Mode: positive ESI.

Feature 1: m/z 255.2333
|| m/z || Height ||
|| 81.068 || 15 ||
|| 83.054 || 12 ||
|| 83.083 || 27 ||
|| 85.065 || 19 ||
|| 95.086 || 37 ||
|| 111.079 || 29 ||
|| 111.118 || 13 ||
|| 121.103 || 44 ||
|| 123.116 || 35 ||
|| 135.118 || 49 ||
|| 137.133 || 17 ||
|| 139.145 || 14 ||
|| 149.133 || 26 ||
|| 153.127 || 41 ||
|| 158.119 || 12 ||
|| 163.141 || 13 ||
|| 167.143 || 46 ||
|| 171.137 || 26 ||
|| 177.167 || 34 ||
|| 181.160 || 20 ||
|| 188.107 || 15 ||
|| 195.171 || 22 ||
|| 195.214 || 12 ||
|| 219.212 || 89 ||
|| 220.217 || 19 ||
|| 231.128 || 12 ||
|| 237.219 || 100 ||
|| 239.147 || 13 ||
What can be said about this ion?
Ion formula probably C16H31O2+. It comes off at 5.7 min.

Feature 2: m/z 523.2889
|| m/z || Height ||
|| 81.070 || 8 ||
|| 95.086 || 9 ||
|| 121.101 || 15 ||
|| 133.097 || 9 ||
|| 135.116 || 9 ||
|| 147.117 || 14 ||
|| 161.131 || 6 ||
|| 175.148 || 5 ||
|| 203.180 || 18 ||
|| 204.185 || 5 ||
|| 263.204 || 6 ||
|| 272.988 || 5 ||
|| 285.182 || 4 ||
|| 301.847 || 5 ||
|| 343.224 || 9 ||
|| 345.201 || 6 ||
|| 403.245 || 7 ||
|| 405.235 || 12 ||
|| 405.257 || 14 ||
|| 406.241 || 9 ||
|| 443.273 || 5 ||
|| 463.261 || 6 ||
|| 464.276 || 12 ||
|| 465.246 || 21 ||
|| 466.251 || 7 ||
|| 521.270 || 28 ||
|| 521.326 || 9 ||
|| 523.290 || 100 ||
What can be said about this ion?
Ion formula probably C26H44NaO9+. This scan alone may not settle the call. It comes off at 5.7 min.

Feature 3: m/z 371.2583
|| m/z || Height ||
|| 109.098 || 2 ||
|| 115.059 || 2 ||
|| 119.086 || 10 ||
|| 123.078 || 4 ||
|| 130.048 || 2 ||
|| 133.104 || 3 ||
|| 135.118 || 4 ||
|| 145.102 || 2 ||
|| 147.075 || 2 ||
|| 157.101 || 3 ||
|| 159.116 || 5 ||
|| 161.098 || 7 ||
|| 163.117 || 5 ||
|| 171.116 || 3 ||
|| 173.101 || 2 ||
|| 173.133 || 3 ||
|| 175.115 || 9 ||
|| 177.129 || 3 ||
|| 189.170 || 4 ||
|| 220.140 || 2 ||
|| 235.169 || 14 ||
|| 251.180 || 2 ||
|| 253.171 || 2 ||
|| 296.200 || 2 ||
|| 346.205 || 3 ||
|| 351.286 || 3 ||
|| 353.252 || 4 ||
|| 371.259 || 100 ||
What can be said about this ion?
Ion formula C24H35O3+; adduct and structure open. It comes off at 5.7 min.

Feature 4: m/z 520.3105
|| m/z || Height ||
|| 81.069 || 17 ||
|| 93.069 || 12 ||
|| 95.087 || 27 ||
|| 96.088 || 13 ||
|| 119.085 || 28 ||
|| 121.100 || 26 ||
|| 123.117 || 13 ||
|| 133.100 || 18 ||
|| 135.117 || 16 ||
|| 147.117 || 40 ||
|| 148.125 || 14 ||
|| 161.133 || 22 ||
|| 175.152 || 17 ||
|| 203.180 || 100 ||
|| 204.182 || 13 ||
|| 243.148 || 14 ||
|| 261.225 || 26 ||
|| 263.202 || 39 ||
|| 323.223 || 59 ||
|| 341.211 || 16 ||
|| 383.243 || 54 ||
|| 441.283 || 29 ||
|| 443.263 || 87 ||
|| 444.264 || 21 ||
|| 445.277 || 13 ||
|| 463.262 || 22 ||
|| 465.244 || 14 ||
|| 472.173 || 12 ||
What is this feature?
Ion formula probably C25H46NO10+. This scan alone may not settle the call. Estimated probability 0.89. It comes off at 5.8 min.
Peak assignments: 443.263: C23H39O8+ | 383.243: C21H35O6+ | 341.211: C22H29O3+ | 323.223: C19H31O4+ | 203.180: C15H23+ | 161.133: C12H17+ | 148.125: C11H16+• | 147.117: C11H15+ | 135.117: C10H15+ | 123.117: C9H15+ | 119.085: C9H11+ | 93.069: C7H9+

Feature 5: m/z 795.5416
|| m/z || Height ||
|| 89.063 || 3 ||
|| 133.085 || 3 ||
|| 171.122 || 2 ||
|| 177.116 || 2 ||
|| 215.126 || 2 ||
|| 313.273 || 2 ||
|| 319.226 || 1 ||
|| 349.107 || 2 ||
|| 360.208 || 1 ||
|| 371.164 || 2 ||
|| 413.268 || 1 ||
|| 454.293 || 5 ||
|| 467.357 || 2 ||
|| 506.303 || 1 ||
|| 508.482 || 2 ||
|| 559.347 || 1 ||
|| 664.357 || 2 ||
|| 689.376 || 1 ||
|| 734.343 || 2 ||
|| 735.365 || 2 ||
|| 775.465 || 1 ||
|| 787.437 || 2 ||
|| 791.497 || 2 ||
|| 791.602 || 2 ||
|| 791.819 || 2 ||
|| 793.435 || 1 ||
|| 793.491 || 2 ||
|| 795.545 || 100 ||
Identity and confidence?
Ion formula probably C39H80NaO14+. This ion alone may not settle the call. It comes off at 5.8 min.

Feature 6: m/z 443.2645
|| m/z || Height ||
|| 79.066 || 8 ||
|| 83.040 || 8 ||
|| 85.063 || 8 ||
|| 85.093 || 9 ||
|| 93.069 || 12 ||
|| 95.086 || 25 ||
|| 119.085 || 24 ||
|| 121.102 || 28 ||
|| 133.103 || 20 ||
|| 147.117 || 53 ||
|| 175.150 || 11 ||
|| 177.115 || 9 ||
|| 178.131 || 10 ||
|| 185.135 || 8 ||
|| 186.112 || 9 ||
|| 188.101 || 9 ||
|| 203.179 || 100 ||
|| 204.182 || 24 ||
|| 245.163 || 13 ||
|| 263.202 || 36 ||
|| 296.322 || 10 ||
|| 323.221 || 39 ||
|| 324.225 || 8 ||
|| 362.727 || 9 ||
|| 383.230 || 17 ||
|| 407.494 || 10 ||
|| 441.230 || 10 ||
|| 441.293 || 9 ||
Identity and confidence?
Ion formula C23H39O8+; adduct and structure open. It comes off at 5.8 min.

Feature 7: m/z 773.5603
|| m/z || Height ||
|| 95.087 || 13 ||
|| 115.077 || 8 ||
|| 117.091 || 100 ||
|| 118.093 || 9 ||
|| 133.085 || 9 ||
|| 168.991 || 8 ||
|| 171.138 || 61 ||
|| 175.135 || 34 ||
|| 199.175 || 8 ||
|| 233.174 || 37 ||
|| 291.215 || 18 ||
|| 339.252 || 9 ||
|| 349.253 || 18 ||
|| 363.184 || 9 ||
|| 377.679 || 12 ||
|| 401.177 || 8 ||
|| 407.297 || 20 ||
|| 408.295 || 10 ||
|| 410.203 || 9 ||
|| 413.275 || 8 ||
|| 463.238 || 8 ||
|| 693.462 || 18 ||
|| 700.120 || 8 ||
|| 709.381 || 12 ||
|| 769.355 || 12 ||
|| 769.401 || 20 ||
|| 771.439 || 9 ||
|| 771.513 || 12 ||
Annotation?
[M+H]+ of C39H80O14; best candidate, uncertain: CC(O)COC(C)COC(C)COC(C)COC(C)COC(C)COC(C)COC(C)COC(C)COC(C)COC(C)COC(C)COC(C)CO. This scan alone may not settle the call. Estimated probability 0.66. It comes off at 5.8 min.
Peak assignments: 463.238: C18H39O13+ | 413.275: C19H41O9+ | 349.253: C25H33O+ | 233.174: C12H25O4+ | 171.138: C10H19O2+ | 117.091: C6H13O2+ | 115.077: C6H11O2+
Possible structures for C39H80O14 [M+H]+ (probability): 0.66 CC(O)COC(C)COC(C)COC(C)COC(C)COC(C)COC(C)COC(C)COC(C)COC(C)COC(C)COC(C)COC(C)CO | 0.34 something else

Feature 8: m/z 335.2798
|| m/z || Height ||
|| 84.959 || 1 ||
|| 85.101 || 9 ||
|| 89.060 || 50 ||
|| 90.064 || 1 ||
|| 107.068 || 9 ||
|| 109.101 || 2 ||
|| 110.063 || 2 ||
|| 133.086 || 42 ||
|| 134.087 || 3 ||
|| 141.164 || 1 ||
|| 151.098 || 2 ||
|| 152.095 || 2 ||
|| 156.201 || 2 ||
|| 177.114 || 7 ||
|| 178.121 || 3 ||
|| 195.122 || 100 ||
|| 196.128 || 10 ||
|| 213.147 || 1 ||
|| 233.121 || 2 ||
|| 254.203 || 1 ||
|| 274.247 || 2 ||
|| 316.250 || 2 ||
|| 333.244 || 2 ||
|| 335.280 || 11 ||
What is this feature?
[M+H]+ of C18H38O5; a weak lead is 2-[2-[2-(2-decoxyethoxy)ethoxy]ethoxy]ethanol, CCCCCCCCCCOCCOCCOCCOCCO or something close to it. Estimated probability 0.56. It comes off at 5.8 min.
Peak assignments: 335.280: precursor | 195.122: C8H19O5+ | 85.101: C6H13+
Possible structures for C18H38O5 [M+H]+ (probability): 0.56 2-[2-[2-(2-decoxyethoxy)ethoxy]ethoxy]ethanol, CCCCCCCCCCOCCOCCOCCOCCO | 0.06 2-[2-[2-[2-(3-methylnonoxy)ethoxy]ethoxy]ethoxy]ethanol, CCCCCCC(C)CCOCCOCCOCCOCCO | 0.03 2-[2-[2-[2-(2-methylnonoxy)ethoxy]ethoxy]ethoxy]ethanol, CCCCCCCC(C)COCCOCCOCCOCCO | 0.35 something else

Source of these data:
Source: Homo sapiens
MS platform: maXis impact HD
This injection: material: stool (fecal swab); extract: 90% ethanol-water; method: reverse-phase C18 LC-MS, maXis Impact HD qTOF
Project: American Gut Phase 1 - Metabolomics
Tags: human, stool, fecal, metabolome
